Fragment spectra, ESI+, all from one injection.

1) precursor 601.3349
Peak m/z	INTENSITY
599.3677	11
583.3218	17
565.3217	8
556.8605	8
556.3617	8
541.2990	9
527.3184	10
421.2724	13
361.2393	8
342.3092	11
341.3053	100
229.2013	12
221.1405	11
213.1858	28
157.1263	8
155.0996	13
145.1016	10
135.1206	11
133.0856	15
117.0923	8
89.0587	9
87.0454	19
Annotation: A weak lead: LPI 18:0, C27H53O12P, [M+H]+. tR 360 s.

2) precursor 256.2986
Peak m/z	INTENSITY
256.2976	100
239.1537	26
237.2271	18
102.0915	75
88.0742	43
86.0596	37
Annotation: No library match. Formula: undetermined. tR 429 s.

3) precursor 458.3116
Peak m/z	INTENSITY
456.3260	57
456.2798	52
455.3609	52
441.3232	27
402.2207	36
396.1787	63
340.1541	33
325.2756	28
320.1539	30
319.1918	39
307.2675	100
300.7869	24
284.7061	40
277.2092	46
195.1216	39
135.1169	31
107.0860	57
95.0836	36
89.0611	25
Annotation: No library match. Formula: undetermined. Small ions: 135.1169 C10H15+, 107.0860 C8H11+. tR 438 s.

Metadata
Organism: Homo sapiens
Mass spectrometer: maXis
Study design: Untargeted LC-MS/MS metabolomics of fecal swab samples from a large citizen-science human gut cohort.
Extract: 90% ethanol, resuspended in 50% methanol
Clinical group: unhealthy (not otherwise specified)
Material: feces
Data set: AmericanGut3K dataset
